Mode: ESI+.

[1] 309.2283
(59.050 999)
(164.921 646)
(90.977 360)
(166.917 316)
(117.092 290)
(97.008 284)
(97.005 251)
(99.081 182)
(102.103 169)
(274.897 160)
[M+H]+ of C15H32O6; best candidate, uncertain: PPG (5), CC(O)COC(C)COC(C)COC(C)COC(C)CO. Much of the strong signal is not assigned to this ion. The spectrum may be mixed. Observed at 2013 s. CE 27.5.

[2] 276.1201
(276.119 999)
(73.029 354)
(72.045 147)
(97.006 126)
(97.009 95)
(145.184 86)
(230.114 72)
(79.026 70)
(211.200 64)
Small ions: 73.029 C3H5O2+, 72.045 C3H6NO+. The spectrum may be mixed. Observed at 2013 s. CE 27.5.

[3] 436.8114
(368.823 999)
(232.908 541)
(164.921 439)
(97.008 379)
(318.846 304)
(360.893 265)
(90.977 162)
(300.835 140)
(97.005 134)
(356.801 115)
Reads as inorganic or metal-containing ion. The spectrum may be mixed. Observed at 2015 s. CE 27.5.

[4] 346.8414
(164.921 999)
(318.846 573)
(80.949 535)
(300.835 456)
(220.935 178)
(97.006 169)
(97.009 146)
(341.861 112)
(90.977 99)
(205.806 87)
Reads as inorganic or metal-containing ion. Observed at 2017 s. CE 27.5.

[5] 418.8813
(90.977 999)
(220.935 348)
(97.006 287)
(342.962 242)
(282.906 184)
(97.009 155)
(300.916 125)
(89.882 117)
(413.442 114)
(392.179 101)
Reads as inorganic or metal-containing ion. Observed at 2017 s. CE 27.5.

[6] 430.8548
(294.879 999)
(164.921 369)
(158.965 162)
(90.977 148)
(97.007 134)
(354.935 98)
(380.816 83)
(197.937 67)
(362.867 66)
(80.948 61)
Reads as inorganic or metal-containing ion. Observed at 2017 s. CE 27.5.

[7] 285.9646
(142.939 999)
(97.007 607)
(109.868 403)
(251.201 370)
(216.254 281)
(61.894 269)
Reads as inorganic or metal-containing ion. A better scan would help confirm this. The spectrum may be mixed. Observed at 2018 s. CE 27.5.

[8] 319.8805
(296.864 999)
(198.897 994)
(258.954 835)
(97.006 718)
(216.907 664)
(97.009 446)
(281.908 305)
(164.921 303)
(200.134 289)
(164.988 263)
Reads as inorganic or metal-containing ion. Observed at 2018 s. CE 27.5.

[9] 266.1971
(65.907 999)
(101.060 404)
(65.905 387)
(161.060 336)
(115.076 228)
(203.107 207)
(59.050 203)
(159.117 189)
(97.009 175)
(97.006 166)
Small ions: 59.050 C3H7O+. The spectrum may be mixed. Observed at 2018 s. CE 27.5.

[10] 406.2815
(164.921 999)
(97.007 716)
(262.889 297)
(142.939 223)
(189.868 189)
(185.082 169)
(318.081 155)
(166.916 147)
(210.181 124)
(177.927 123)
Ion formula probably C20H40NO7+. This spectrum alone may not be enough to confirm it. Much of the strong signal is not assigned to this ion. Observed at 2019 s. CE 27.5.

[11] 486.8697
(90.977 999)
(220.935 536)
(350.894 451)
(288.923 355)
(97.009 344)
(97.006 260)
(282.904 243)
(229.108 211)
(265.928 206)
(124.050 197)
Reads as inorganic or metal-containing ion. A better scan would help confirm this. Observed at 2019 s. CE 27.5.

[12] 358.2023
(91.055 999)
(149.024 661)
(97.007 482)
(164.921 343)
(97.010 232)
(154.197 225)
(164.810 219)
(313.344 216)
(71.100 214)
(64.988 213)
Ion formula probably C21H28NO4+. Much of the strong signal is not assigned to this ion. Observed at 2019 s. CE 27.5.

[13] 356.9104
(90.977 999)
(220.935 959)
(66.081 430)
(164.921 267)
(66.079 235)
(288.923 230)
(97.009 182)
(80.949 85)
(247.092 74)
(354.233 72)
Reads as inorganic or metal-containing ion. Observed at 2020 s. CE 27.5.

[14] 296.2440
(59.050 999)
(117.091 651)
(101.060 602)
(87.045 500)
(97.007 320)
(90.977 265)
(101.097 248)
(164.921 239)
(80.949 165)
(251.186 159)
Ion formula probably C14H34NO5+. This spectrum alone may not be enough to confirm it. The spectrum may be mixed. Observed at 2021 s. CE 27.5.
Assigned peaks: m/z 59.050 C3H7O+; m/z 87.045 C4H7O2+; m/z 101.060 C5H9O2+; m/z 101.097 C6H13O+; m/z 117.091 C6H13O2+; m/z 251.186 C12H27O5+

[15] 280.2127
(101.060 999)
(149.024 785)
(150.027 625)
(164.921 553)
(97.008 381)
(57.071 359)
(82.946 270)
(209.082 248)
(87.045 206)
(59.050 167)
Ion formula probably C13H30NO5+. The spectrum may be mixed. Observed at 2021 s. CE 27.5.

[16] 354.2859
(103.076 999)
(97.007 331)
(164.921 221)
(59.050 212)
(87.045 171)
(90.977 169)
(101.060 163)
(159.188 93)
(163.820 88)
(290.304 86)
[M+NH4]+ of C17H36O6; best candidate, uncertain: CCCCOCCOCCOCOCCOCCOCCCC. A better scan would help confirm this. Observed at 2023 s. CE 27.5.
Assigned peaks: m/z 59.050 C3H7O+; m/z 87.045 C4H7O2+; m/z 101.060 C5H9O2+; m/z 103.076 C5H11O2+
Candidates for C17H36O6 [M+NH4]+, with the chance of each: 56% CCCCOCCOCCOCOCCOCCOCCCC; 44% other

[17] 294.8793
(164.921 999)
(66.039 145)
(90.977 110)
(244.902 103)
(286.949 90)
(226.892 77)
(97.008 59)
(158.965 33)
Reads as inorganic or metal-containing ion. Observed at 2025 s. CE 27.5.

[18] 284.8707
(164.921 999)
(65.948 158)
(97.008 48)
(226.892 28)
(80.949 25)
Reads as inorganic or metal-containing ion. Observed at 2025 s. CE 27.5.

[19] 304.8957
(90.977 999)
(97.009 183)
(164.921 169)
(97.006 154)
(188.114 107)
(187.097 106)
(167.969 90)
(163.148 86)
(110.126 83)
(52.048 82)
Reads as inorganic or metal-containing ion. A better scan would help confirm this. Observed at 2026 s. CE 27.5.

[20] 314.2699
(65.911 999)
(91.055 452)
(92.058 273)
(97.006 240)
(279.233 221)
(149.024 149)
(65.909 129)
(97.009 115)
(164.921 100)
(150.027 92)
Ion formula probably C18H36NO3+. Much of the strong signal is not assigned to this ion. The spectrum may be mixed. Observed at 2027 s. CE 27.5.

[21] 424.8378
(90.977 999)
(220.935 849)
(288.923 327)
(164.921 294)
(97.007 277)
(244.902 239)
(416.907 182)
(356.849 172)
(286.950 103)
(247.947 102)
Reads as inorganic or metal-containing ion. The spectrum may be mixed. Observed at 2029 s. CE 27.5.

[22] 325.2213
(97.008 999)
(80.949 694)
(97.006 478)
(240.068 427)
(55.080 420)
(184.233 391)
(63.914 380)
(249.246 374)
Ion formula probably C18H30NO4+. The selected precursor is its M+1 isotope peak. Observed at 2030 s. CE 27.5.

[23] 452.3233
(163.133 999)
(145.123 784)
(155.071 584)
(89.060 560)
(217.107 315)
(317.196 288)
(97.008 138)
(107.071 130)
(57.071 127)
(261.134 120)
[M+NH4]+ of C22H42O8; best candidate, uncertain: Bis[2-(2-butoxyethoxy)ethyl] hexandioate, CCCCOCCOCCOC(=O)CCCCC(=O)OCCOCCOCCCC. Observed at 2030 s. CE 27.5.
Assigned peaks: m/z 57.071 C4H9+; m/z 89.060 C4H9O2+; m/z 107.071 C4H11O3+; m/z 145.123 C8H17O2+; m/z 155.071 C8H11O3+; m/z 163.133 C8H19O3+; m/z 217.107 C10H17O5+
Candidates for C22H42O8 [M+NH4]+, with the chance of each: 69% Bis[2-(2-butoxyethoxy)ethyl] hexandioate, CCCCOCCOCCOC(=O)CCCCC(=O)OCCOCCOCCCC; 31% other

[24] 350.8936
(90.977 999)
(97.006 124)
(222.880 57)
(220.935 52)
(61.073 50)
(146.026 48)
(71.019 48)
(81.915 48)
Reads as inorganic or metal-containing ion. Observed at 2032 s. CE 27.5.

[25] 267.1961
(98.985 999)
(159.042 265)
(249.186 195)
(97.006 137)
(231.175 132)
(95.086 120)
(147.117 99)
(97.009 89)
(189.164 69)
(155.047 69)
Likely formula C16H26O3 ([M+H]+, ion C16H27O3+). Much of the strong signal is not assigned to this ion. The spectrum may be mixed. Observed at 2032 s. CE 27.5.

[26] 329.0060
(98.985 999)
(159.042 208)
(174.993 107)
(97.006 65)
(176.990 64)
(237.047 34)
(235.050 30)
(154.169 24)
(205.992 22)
Ion formula probably C9H19Cl3O4P+. The selected precursor is its M+2 isotope peak. Observed at 2033 s. CE 27.5.

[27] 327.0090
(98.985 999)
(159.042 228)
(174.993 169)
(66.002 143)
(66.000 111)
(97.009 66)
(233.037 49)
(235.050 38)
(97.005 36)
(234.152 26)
Ion formula probably C9H19Cl3O4P+. Observed at 2033 s. CE 27.5.

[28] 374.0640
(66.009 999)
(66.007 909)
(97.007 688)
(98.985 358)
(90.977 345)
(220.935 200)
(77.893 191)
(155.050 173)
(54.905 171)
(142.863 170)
Reads as inorganic or metal-containing ion. A better scan would help confirm this. Observed at 2033 s. CE 27.5.

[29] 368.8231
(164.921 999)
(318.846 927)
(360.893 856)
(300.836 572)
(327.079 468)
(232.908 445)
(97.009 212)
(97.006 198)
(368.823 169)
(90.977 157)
Reads as inorganic or metal-containing ion. Observed at 2034 s. CE 27.5.

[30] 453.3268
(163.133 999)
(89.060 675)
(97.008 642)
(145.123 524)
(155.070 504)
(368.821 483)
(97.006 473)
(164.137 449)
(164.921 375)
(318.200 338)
The ion is C22H46NO8+. The selected precursor is its M+1 isotope peak. Observed at 2034 s. CE 27.5.

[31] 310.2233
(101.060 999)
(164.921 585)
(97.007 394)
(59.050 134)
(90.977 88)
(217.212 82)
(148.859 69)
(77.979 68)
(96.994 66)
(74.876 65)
Small ions: 101.060 C5H9O2+, 59.050 C3H7O+. Observed at 2035 s. CE 27.5.

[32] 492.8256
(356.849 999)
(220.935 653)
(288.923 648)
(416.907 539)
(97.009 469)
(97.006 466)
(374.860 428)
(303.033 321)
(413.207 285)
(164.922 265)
Reads as inorganic or metal-containing ion. Observed at 2035 s. CE 27.5.

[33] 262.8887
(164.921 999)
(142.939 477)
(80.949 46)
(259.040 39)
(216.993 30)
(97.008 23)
Reads as inorganic or metal-containing ion. Observed at 2036 s. CE 27.5.

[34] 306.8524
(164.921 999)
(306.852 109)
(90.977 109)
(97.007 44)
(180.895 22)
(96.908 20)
Reads as inorganic or metal-containing ion. Observed at 2037 s. CE 27.5.

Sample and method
Organism or sample type: Homo sapiens
Mass spectrometer: Thermo Q Exactive Orbitrap
Run details: treatment: adipogenic differentiation cocktail; time: day 12; material: Adipocyte spheroids; strain: TERT-hWA; method: hexane phase; reversed phase C18; positive mode; extract: hexane phase
Dataset: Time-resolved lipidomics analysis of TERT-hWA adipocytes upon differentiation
